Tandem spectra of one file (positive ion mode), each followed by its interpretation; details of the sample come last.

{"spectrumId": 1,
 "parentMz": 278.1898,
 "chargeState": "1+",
 "ms2": [[278.192, 100, "precursor"], [258.292, 6], [233.133, 30, "C18H17+ (loss of C2H7N)"], [191.085, 9, "C15H11+ (loss of C5H13N)"], [170.030, 25], [149.024, 64], [140.974, 13], [117.070, 27, "C9H9+"], [105.070, 14, "C8H9+"], [98.007, 5], [91.054, 33, "C7H7+"], [90.976, 7], [64.978, 10], [64.048, 6], [57.070, 12, "C4H9+"]]}
Result: Best ion formula, uncertain: C20H24N+. Confidence 0.62. RT = 441 s.
Structure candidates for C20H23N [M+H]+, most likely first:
- Amitriptyline, CN(C)CCC=C1c2ccccc2CCc2ccccc21: 0.12
- other: 0.88

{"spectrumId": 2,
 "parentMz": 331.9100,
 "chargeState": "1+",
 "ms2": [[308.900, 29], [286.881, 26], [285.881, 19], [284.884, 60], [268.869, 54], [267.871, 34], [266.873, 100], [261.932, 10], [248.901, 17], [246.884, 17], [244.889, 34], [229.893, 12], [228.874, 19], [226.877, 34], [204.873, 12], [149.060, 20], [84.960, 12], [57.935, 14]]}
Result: Likely inorganic or metal-containing ion. Confidence 0.80. RT = 469 s

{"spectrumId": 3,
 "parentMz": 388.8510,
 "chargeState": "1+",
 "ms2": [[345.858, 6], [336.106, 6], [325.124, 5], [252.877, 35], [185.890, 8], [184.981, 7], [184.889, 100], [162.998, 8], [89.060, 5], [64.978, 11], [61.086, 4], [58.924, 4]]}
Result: Likely inorganic or metal-containing ion. Confidence 0.80. RT = 450 s

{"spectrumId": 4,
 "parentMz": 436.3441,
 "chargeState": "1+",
 "ms2": [[319.923, 4], [224.760, 4], [198.814, 4], [195.123, 16], [182.154, 4], [167.034, 22, "C8H7O4+"], [149.024, 100, "C8H5O3+"], [135.118, 4], [133.086, 14], [116.988, 3], [89.060, 23], [85.101, 5, "C6H13+"], [82.005, 3], [73.029, 9, "C3H5O2+"], [71.086, 21, "C5H11+"], [57.070, 19, "C4H9+"], [56.058, 3], [53.060, 3]]}
Result: Likely formula C26H42O4 ([M+NH4]+, ion C26H46NO4+). Likely class: Benzene and substituted derivatives. Confidence 0.82. RT = 356 s

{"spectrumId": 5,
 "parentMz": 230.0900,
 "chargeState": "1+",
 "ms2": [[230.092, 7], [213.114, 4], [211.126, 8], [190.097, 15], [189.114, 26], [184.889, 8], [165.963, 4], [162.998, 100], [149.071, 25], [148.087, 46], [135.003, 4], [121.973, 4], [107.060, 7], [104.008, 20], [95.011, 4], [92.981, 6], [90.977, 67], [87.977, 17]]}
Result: Fragments with one fitting formula: 148.087 C8H10N3+, 107.060 C6H7N2+. Formula: undetermined. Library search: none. RT = 441 s

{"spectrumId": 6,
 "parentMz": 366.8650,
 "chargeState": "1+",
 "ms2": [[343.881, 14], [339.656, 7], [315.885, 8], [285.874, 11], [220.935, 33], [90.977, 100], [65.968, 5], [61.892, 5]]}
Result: Likely inorganic or metal-containing ion. Confidence 0.80. RT = 474 s

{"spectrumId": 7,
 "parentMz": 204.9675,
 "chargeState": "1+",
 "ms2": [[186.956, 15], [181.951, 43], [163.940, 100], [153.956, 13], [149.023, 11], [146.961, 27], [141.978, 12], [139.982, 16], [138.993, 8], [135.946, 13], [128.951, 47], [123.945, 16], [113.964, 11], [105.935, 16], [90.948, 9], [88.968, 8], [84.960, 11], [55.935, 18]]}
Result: Likely inorganic or metal-containing ion. Confidence 0.80. RT = 481 s

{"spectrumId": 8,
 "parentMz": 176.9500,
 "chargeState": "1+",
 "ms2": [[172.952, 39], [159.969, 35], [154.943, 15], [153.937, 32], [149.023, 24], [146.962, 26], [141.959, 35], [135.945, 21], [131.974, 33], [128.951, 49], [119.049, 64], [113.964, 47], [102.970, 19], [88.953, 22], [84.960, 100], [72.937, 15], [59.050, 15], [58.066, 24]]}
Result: Likely inorganic or metal-containing ion. Confidence 0.80. RT = 467 s

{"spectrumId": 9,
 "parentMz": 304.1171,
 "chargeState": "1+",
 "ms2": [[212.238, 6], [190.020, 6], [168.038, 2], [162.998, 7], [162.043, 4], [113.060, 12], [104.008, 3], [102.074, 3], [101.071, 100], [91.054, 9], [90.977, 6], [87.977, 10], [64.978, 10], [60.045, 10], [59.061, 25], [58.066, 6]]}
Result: Fragments with one fitting formula: 101.071 C4H9N2O+, 91.054 C7H7+, 60.045 C2H6NO+, 59.061 C2H7N2+, 58.066 C3H8N+. Formula: undetermined. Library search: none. RT = 432 s

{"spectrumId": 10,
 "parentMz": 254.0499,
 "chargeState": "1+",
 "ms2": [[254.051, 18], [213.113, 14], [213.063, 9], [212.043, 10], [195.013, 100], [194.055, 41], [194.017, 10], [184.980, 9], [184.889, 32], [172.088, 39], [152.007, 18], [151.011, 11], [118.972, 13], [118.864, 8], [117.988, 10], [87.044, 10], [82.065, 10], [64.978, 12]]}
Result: Fragments with one fitting formula: 87.044 C4H7O2+, 82.065 C5H8N+. Formula: undetermined. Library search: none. RT = 410 s

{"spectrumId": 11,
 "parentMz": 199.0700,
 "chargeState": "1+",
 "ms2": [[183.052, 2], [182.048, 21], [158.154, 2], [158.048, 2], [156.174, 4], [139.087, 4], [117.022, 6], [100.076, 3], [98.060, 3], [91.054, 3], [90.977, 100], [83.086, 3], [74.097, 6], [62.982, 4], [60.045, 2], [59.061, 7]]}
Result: Fragments with one fitting formula: 74.097 C4H12N+, 59.061 C2H7N2+. Formula: undetermined. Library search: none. RT = 460 s

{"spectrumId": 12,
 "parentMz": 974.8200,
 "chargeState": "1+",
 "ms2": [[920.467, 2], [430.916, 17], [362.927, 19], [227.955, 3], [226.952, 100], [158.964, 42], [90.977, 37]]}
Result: Probably not a sample metabolite as such: salt cluster ion, C14H10O24F6Na13+. Confidence 0.88. RT = 463 s

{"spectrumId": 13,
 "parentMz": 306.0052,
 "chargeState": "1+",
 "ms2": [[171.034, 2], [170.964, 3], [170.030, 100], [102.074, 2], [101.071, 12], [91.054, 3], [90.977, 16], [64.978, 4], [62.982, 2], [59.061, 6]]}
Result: Fragments with one fitting formula: 101.071 C4H9N2O+, 59.061 C2H7N2+. Formula: undetermined. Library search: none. RT = 453 s

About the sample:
Mass spectrometer: Q Exactive
Run type: blank
Study: ONR RatStudy
Repository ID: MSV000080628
